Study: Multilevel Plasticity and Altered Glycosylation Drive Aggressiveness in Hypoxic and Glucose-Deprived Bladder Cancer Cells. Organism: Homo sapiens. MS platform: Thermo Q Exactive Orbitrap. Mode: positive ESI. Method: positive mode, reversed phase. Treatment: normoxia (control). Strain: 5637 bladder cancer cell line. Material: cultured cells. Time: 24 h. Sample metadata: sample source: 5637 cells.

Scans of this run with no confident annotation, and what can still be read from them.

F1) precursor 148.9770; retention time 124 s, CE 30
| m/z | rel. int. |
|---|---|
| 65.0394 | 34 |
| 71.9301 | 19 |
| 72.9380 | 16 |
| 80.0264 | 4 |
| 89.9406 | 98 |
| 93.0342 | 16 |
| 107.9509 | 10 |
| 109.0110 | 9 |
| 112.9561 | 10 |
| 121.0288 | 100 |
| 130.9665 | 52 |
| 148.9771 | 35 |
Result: Reads as iron adduct ion (FeC2H7NO3+). (p = 0.97) The spectrum may be mixed.

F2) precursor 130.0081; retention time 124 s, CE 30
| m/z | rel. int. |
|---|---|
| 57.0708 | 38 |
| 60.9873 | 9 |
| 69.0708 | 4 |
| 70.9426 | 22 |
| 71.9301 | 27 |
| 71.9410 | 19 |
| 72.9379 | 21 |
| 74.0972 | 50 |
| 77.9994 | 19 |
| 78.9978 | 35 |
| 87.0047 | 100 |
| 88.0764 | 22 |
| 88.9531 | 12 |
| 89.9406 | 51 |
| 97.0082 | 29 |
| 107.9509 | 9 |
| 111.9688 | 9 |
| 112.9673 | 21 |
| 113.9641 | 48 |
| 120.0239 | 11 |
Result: Likely inorganic or metal-containing ion. A better scan would help confirm this. (p = 0.78) The spectrum may be mixed.

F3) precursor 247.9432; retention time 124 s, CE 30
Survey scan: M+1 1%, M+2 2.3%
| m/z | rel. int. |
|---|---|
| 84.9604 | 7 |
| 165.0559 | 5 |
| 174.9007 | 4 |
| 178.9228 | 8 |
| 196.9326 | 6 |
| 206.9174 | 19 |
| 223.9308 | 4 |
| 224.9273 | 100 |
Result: Likely inorganic or metal-containing ion. (p = 0.80)

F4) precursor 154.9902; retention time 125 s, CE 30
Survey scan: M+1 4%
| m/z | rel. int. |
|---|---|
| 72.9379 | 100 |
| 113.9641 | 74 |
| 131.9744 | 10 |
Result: Likely inorganic or metal-containing ion. (p = 0.80)

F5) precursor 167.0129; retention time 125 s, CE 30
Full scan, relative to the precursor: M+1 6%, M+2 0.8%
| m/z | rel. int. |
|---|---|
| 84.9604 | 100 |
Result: Reads as calcium adduct ion (CaC5H7N2O2+). (p = 0.54)

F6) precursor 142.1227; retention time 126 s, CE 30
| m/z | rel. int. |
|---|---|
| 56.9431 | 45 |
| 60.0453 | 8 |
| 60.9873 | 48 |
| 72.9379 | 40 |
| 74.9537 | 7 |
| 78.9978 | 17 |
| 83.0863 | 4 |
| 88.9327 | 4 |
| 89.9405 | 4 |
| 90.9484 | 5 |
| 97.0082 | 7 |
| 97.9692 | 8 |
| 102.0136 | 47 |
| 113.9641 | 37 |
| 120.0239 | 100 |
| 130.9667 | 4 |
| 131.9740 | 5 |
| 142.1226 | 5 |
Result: Tentative composition C8H16NO+. The call may need more than this one scan. Much of the strong signal is not assigned to this ion. The spectrum may be mixed.

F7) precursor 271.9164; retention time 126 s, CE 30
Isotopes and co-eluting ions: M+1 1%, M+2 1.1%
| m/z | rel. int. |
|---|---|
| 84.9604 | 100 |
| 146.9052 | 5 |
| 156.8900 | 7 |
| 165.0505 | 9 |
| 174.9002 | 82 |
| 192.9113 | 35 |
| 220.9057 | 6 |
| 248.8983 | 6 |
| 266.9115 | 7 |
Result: Likely inorganic or metal-containing ion. (p = 0.80)

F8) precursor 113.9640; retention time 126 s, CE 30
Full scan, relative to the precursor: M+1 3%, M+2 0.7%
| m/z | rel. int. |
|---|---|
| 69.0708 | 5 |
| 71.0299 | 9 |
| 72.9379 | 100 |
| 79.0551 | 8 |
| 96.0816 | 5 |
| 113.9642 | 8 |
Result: Unassigned.

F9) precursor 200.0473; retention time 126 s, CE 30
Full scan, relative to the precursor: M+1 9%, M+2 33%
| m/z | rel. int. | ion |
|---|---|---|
| 118.0655 | 17 | C8H8N+ (loss of CH3ClO2) |
| 119.0734 | 12 | C8H9N+• |
| 154.0419 | 100 | C8H9ClN+ (loss of CH2O2) |
Result: [M+H]+ of C9H10ClNO2, probably Fenclonine, NC(Cc1ccc(Cl)cc1)C(=O)O. Class: Carboxylic acids and derivatives. (p = 0.87).
Chance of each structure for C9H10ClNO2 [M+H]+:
- Fenclonine, NC(Cc1ccc(Cl)cc1)C(=O)O, p=87%
- not listed, p=13%

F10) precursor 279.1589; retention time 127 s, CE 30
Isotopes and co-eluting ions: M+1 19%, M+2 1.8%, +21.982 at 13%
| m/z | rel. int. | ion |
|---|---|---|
| 57.0708 | 7 | C4H9+ |
| 149.0235 | 100 | C8H5O3+ (loss of C8H18O) |
Result: [M+H]+ of C16H22O4; a weak lead is Dibutyl phthalate, CCCCOC(=O)c1ccccc1C(=O)OCCCC or something close to it. Class: Benzene and substituted derivatives. (p = 0.68).
Chance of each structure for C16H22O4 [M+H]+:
- Dibutyl phthalate, CCCCOC(=O)c1ccccc1C(=O)OCCCC, p=68%
- Diisobutyl phthalate, CC(C)COC(=O)c1ccccc1C(=O)OCC(C)C, p=9%
- not listed, p=23%

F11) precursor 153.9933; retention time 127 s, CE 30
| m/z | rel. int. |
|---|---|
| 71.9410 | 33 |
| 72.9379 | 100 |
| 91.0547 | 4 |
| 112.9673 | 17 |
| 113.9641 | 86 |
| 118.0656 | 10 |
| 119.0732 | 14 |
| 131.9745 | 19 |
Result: Likely inorganic or metal-containing ion. (p = 0.80) The spectrum may be mixed.

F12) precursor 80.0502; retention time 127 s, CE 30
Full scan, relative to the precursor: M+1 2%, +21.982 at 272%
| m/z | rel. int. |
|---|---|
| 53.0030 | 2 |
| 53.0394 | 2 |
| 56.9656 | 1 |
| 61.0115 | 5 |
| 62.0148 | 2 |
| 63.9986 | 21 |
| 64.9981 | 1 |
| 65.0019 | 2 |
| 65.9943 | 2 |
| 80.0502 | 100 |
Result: Mass differences fit HCN to 53.0394. By mass alone: 53.0394 C4H5+.

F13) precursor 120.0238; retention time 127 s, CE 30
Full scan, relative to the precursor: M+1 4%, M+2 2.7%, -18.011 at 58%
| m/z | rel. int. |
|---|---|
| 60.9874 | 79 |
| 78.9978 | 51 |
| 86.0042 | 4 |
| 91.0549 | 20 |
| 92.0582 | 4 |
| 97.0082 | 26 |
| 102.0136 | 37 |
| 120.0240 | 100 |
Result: Mass differences fit H2O to 102.0136.

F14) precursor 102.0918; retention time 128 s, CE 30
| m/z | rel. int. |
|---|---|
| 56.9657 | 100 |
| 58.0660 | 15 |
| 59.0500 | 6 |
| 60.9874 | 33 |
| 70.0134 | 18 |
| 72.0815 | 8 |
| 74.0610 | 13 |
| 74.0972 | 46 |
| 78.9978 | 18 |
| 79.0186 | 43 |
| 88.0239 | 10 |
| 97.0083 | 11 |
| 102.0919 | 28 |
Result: Tentative composition C5H12NO+. The call may need more than this one scan. The spectrum may be mixed.

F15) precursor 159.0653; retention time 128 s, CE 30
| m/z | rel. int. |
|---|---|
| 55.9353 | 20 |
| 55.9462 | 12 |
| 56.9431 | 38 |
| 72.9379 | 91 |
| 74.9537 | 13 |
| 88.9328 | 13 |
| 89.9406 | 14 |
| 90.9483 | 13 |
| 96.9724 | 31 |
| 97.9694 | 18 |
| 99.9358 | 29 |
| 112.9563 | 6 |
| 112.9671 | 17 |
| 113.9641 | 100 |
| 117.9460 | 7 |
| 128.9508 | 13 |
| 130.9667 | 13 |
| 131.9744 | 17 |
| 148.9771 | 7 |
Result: Likely inorganic or metal-containing ion. (p = 0.80) The spectrum may be mixed.

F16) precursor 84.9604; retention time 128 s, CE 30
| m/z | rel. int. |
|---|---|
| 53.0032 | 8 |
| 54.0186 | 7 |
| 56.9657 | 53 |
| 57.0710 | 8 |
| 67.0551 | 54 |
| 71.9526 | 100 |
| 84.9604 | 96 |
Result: Likely inorganic or metal-containing ion. (p = 0.80)
